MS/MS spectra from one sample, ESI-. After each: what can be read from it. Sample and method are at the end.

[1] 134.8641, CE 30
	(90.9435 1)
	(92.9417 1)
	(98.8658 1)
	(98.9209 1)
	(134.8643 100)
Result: Reads as inorganic or metal-containing ion. RT = 0.1 min

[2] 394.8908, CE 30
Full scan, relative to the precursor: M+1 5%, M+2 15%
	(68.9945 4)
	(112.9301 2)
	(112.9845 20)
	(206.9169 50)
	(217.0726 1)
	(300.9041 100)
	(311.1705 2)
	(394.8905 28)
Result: Reads as inorganic or metal-containing ion. RT = 1.3 min

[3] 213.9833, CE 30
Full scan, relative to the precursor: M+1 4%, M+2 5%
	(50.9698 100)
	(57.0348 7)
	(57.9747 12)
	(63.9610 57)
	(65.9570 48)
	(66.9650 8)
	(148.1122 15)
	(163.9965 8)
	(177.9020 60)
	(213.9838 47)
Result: Reads as inorganic or metal-containing ion. RT = 1.4 min

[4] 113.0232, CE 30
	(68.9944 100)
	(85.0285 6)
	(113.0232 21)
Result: Ion C5H5O3-, likely [M-H]- of C5H6O3; structure open. Much of the strong signal is not assigned to this ion. The spectrum may be mixed. RT = 1.5 min

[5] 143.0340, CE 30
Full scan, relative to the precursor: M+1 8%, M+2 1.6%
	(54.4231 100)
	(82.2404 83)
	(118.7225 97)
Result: Ion formula probably C6H7O4-. Another ion of the same compound would help confirm this. Much of the strong signal is not assigned to this ion. RT = 1.6 min

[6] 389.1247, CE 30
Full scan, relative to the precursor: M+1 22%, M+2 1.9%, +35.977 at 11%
	(95.9514 3)
	(96.9589 100)
	(134.0364 19)
	(149.0598 10) C9H9O2-
	(150.0319 15)
	(151.0394 8) C8H7O3-
	(165.0549 72) C9H9O3-
	(178.0263 14)
	(181.0504 4) C9H9O4-
	(181.0863 3)
	(193.0501 89) C10H9O4- (loss of C10H12O4)
	(195.0659 35) C10H11O4- (loss of C10H10O4)
	(282.0898 7)
	(341.1045 24)
Result: Composition C20H21O8-; not identified further. RT = 1.8 min

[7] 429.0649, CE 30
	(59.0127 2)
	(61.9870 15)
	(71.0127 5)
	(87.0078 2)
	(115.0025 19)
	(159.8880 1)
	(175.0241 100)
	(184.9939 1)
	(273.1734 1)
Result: Small ions: 115.0025 C4H3O4-. Candidate ion formulas, none certain: C12H17N2O15- (score 0.09, explains 92%). RT = 2.5 min

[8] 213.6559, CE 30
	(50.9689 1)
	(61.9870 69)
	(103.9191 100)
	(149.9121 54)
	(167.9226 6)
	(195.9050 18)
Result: Reads as inorganic or metal-containing ion. The spectrum may be mixed. RT = 2.8 min

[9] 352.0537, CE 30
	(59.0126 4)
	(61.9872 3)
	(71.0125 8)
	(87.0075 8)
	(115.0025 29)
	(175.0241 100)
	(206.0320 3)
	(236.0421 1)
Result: Small ions: 115.0025 C4H3O4-, 87.0075 C3H3O3-, 71.0125 C3H3O2-. Candidate ion formulas, none certain: C10H15N3O9P- (score 0.08, explains 100%). RT = 2.9 min

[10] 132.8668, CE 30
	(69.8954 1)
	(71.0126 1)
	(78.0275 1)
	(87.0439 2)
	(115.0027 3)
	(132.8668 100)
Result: Unknown. RT = 3.5 min

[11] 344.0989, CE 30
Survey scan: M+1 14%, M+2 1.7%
	(51.1448 5)
	(57.1720 5)
	(58.2768 5)
	(60.4408 5)
	(65.6352 5)
	(69.5049 5)
	(74.9721 5)
	(129.2299 6)
	(136.0393 100) C7H6NO2-
	(199.0241 8) C8H7O6- (loss of C6H11NO3)
Result: Ion formula probably C14H18NO9-. RT = 3.6 min.
Possible structures for C13H17NO7 [M+HCOO]- (probability): NC(=O)c1ccc(OC2OC(CO)C(O)C(O)C2O)cc1, p=0.22; anthraniloyl-O-glucose, Nc1ccccc1C(=O)OC1OC(CO)C(O)C(O)C1O, p=0.10; NC(=O)c1cccc(OC2OC(CO)C(O)C(O)C2O)c1, p=0.07; something else, p=0.61

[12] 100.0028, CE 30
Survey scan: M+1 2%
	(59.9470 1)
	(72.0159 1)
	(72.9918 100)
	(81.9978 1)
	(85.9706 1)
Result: Losses from the precursor: HCN to 72.9918. Small ions: 72.9918 C2HO3-. RT = 4.1 min

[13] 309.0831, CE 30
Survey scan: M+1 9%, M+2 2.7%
	(59.0125 100) C2H3O2-
	(71.0125 51) C3H3O2-
	(89.0232 91) C3H5O3-
	(101.0232 43) C4H5O3-
	(113.0233 36) C5H5O3- (loss of C6H12O7)
	(117.0177 43) C4H5O4- (loss of C7H12O6)
	(119.0340 36) C4H7O4- (loss of C7H10O6)
	(161.0449 7) C6H9O5- (loss of C5H8O5)
	(179.0561 31)
	(197.1771 6)
Result: Ion C11H17O10-, likely [M-H]- of C11H18O10; structure open. RT = 4.5 min

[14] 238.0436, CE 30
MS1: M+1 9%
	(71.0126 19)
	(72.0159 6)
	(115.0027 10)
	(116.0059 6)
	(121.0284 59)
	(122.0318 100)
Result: Composition C11H9O6-; not identified further. What was isolated is the M+1 isotope of that ion. RT = 4.9 min

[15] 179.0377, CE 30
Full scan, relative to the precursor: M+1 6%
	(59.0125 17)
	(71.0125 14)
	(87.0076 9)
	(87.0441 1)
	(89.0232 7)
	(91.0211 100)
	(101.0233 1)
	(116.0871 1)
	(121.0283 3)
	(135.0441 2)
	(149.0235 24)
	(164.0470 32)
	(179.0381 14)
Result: Small ions: 89.0232 C3H5O3-, 87.0076 C3H3O3-, 71.0125 C3H3O2-, 59.0125 C2H3O2-. RT = 6.1 min

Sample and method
Sample origin: Arabidopsis thaliana
Mass spectrometer: Thermo Q Exactive HF hybrid Orbitrap
This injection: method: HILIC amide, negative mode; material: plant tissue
Project: Arabidopsis Nit1 knockout metabolomics
